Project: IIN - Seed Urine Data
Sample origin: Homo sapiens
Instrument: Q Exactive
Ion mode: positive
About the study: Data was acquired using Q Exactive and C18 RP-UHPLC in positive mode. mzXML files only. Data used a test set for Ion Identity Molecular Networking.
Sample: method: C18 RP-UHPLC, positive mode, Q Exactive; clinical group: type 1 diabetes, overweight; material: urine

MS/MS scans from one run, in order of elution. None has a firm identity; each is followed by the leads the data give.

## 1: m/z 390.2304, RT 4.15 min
149.0233 <1.00> <C8H5O3+>
251.2003 <0.51> <C16H27O2+>
81.0699 <0.21> <C6H9+>
95.0855 <0.16> <C7H11+>
71.0857 <0.15> <C5H11+>
329.2086 <0.14>
121.1011 <0.12> <C9H13+>
109.1012 <0.12> <C8H13+>
149.0961 <0.11> <C10H13O+>
57.0703 <0.11> <C4H9+>
67.0546 <0.11> <C5H7+>
135.1167 <0.11> <C10H15+>
337.2522 <0.10>
107.0854 <0.10> <C8H11+>
93.0697 <0.09> <C7H9+>
133.1009 <0.09> <C10H13+>
147.1166 <0.09> <C11H15+>
159.1167 <0.09> <C12H15+>
354.2792 <0.09>
83.0857 <0.08> <C6H11+>
119.0854 <0.08> <C9H11+>
123.1170 <0.08> <C9H15+>
149.1328 <0.08> <C11H17+>
203.1794 <0.08> <C15H23+>
137.1322 <0.08> <C10H17+>
167.0339 <0.08> <C8H7O4+>
209.1325 <0.08> <C16H17+>
161.1326 <0.07> <C12H17+>
69.0701 <0.07> <C5H9+>
105.0699 <0.07> <C8H9+>
215.1806 <0.07>
151.1118 <0.06> <C10H15O+>
126.0217 <0.04>
131.0855 <0.04>
319.2418 <0.04>
85.0285 <0.04>
Interpretation: Ion formula probably C19H36NO5S+. Another ion of the same compound would help confirm this. (p = 0.56)

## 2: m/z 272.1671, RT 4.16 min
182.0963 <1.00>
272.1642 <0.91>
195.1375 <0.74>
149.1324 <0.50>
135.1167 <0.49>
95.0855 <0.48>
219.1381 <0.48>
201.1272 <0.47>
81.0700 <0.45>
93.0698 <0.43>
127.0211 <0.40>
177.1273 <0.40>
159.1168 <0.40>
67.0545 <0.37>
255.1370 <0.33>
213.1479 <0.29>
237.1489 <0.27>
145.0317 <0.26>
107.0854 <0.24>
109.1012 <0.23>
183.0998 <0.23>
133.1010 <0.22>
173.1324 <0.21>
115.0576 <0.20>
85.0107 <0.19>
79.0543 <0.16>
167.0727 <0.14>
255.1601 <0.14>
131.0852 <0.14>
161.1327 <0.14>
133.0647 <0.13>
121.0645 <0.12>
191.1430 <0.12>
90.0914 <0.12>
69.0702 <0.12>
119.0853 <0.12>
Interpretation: Fragments with one fitting formula: 149.1324 C11H17+, 135.1167 C10H15+, 109.1012 C8H13+, 107.0854 C8H11+, 95.0855 C7H11+, 93.0698 C7H9+, 90.0914 C4H12NO+, 81.0700 C6H9+, 79.0543 C6H7+, 69.0702 C5H9+, 67.0545 C5H7+.

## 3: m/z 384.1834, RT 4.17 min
85.0285 <1.00> <C4H5O2+>
131.0888 <0.75> <C7H15S+>
173.0994 <0.69> <C9H17OS+>
160.0603 <0.41> <C6H10NO4+>
81.0700 <0.37> <C6H9+>
125.0958 <0.32> <C8H13O+>
107.0856 <0.31> <C8H11+>
95.0855 <0.30> <C7H11+>
93.0699 <0.27> <C7H9+>
114.0550 <0.25> <C5H8NO2+>
67.0545 <0.24> <C5H7+>
121.1010 <0.22> <C9H13+>
60.0813 <0.21> <C3H10N+>
191.1087 <0.20>
97.1011 <0.19> <C7H13+>
119.0856 <0.19> <C9H11+>
91.0542 <0.18> <C7H7+>
133.1012 <0.18> <C10H13+>
105.0699 <0.18> <C8H9+>
145.1025 <0.17>
109.1011 <0.16> <C8H13+>
114.0660 <0.16>
79.0544 <0.16> <C6H7+>
187.1480 <0.15> <C14H19+>
159.1170 <0.15> <C12H15+>
83.0858 <0.14> <C6H11+>
161.1323 <0.13> <C12H17+>
123.1165 <0.13> <C9H15+>
55.0548 <0.12> <C4H7+>
173.1323 <0.12> <C13H17+>
147.1168 <0.12> <C11H15+>
69.0701 <0.12> <C5H9+>
135.1169 <0.11> <C10H15+>
86.0963 <0.10> <C5H12N+>
163.1481 <0.07> <C12H19+>
313.1791 <0.07>
Interpretation: Ion formula probably C19H30NO5S+. Another ion of the same compound would help confirm this. (p = 0.72)

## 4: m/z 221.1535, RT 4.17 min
105.0335 <1.00> <C7H5O+>
161.1326 <0.62> <C12H17+>
119.0855 <0.61> <C9H11+>
221.1532 <0.54> <precursor>
132.9694 <0.44>
105.0698 <0.39> <C8H9+>
194.0927 <0.36>
175.1481 <0.36> <C13H19+>
193.1586 <0.33> <C13H21O+>
149.9959 <0.32>
91.0541 <0.30> <C7H7+>
93.0699 <0.29> <C7H9+>
175.1117 <0.26> <C12H15O+>
107.0854 <0.26> <C8H11+>
203.1416 <0.26>
181.0721 <0.25>
95.0855 <0.24> <C7H11+>
133.1011 <0.23> <C10H13+>
81.0700 <0.23> <C6H9+>
147.1168 <0.21> <C11H15+>
121.1009 <0.20> <C9H13+>
193.0018 <0.18>
185.1318 <0.18> <C14H17+>
179.0703 <0.18>
79.0545 <0.17> <C6H7+>
138.0547 <0.16>
129.0699 <0.16>
89.9636 <0.15>
161.0956 <0.15> <C11H13O+>
159.1175 <0.15> <C12H15+>
131.9850 <0.15>
160.9644 <0.14>
67.0545 <0.14> <C5H7+>
147.0804 <0.13> <C10H11O+>
178.9749 <0.12>
157.1013 <0.12> <C12H13+>
Interpretation: Likely formula C14H20O2 ([M+H]+, ion C14H21O2+). (p = 0.74)

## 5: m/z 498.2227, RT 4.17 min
373.1394 <1.00> <C19H21N2O6+>
148.0756 <0.43> <C9H10NO+>
333.1440 <0.42> <C17H21N2O5+>
298.1065 <0.29> <C17H16NO4+>
316.1173 <0.15> <C17H18NO5+>
273.1230 <0.15> <C15H17N2O3+>
374.1428 <0.10>
120.0807 <0.08> <C8H10N+>
95.0856 <0.07> <C7H11+>
114.0663 <0.07> <C4H8N3O+>
189.1625 <0.06>
207.1740 <0.06> <C14H23O+>
137.0597 <0.06> <C8H9O2+>
280.0950 <0.06>
321.2036 <0.05>
81.0699 <0.05> <C6H9+>
127.0389 <0.05> <C6H7O3+>
299.1100 <0.05>
109.1012 <0.04> <C8H13+>
133.1010 <0.04>
166.0863 <0.04>
243.1956 <0.04>
97.1011 <0.04>
255.1125 <0.04>
121.1012 <0.04>
225.1853 <0.03>
123.1169 <0.03>
315.1332 <0.03>
334.1469 <0.03>
129.0182 <0.03>
141.0181 <0.03>
269.1567 <0.03>
179.1789 <0.03>
480.2106 <0.03>
303.2306 <0.03>
245.1536 <0.03>
Interpretation: Ion formula probably C26H32N3O7+. (p = 0.73)

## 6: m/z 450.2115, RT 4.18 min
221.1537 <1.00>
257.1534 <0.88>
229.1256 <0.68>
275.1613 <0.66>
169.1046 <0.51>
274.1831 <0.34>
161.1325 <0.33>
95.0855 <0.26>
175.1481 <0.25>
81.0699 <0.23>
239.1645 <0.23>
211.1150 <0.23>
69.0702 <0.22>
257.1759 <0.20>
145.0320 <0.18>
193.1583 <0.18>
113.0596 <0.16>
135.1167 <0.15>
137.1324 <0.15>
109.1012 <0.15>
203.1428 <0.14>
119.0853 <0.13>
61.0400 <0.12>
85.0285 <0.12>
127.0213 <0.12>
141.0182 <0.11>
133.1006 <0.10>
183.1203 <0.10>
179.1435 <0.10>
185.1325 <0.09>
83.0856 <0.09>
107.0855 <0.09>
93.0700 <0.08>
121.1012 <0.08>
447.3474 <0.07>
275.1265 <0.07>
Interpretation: Fragments with one fitting formula: 161.1325 C12H17+, 137.1324 C10H17+, 135.1167 C10H15+, 133.1006 C10H13+, 121.1012 C9H13+, 119.0853 C9H11+, 113.0596 C6H9O2+, 109.1012 C8H13+, 107.0855 C8H11+, 95.0855 C7H11+, 93.0700 C7H9+, 85.0285 C4H5O2+, 83.0856 C6H11+, 81.0699 C6H9+, 69.0702 C5H9+.

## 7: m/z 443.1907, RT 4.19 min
59.0496 <1.00> <C3H7O+>
209.1171 <0.55> <C12H17O3+>
117.0909 <0.42> <C6H13O2+>
114.0660 <0.38>
208.1334 <0.26>
207.1022 <0.22> <C12H15O3+>
121.1012 <0.19> <C9H13+>
140.0342 <0.19>
251.1284 <0.18> <C14H19O4+>
119.0854 <0.17> <C9H11+>
250.1440 <0.16>
93.0697 <0.16> <C7H9+>
96.0442 <0.16>
121.0645 <0.16> <C8H9O+>
165.0546 <0.15> <C9H9O3+>
175.1330 <0.14> <C9H19O3+>
81.0700 <0.14> <C6H9+>
231.1374 <0.13> <C15H19O2+>
107.0856 <0.13> <C8H11+>
203.1430 <0.13> <C14H19O+>
95.0853 <0.12> <C7H11+>
57.0340 <0.12> <C3H5O+>
163.1477 <0.12> <C12H19+>
97.0284 <0.12> <C5H5O2+>
175.1481 <0.11> <C13H19+>
133.1010 <0.11> <C10H13+>
109.1011 <0.11> <C8H13+>
85.0283 <0.10> <C4H5O2+>
267.1569 <0.10>
105.0697 <0.10> <C8H9+>
159.1167 <0.10> <C12H15+>
141.0179 <0.09> <C6H5O4+>
175.0747 <0.09> <C11H11O2+>
109.0646 <0.06> <C7H9O+>
147.1168 <0.06> <C11H15+>
189.0910 <0.05> <C12H13O2+>
Interpretation: Ion formula probably C21H31O10+. (p = 0.63)

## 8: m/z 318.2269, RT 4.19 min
194.1173 <1.00>
149.1323 <0.78> <C11H17+>
93.0698 <0.76> <C7H9+>
107.0854 <0.72> <C8H11+>
95.0854 <0.71> <C7H11+>
81.0699 <0.55> <C6H9+>
121.1011 <0.46> <C9H13+>
133.1012 <0.43> <C10H13+>
135.1165 <0.41> <C10H15+>
163.1480 <0.37> <C12H19+>
79.0543 <0.36> <C6H7+>
119.0853 <0.36> <C9H11+>
109.1010 <0.35> <C8H13+>
67.0546 <0.34> <C5H7+>
105.0698 <0.34> <C8H9+>
201.0548 <0.28>
87.0440 <0.28> <C4H7O2+>
159.1166 <0.28> <C12H15+>
99.0802 <0.27> <C6H11O+>
69.0701 <0.26> <C5H9+>
161.1328 <0.24> <C12H17+>
135.0804 <0.22> <C9H11O+>
131.0858 <0.21> <C10H11+>
123.1165 <0.21> <C9H15+>
254.1760 <0.20> <C14H24NO3+>
263.1630 <0.20>
130.0499 <0.20>
187.1482 <0.20> <C14H19+>
78.0374 <0.19>
71.0858 <0.19> <C5H11+>
177.1271 <0.18>
145.1008 <0.18> <C11H13+>
301.2159 <0.17>
83.0856 <0.17> <C6H11+>
150.1362 <0.17>
265.1788 <0.17> <C16H25O3+>
Interpretation: Ion formula probably C16H32NO5+. A better scan would help confirm this. (p = 0.79)
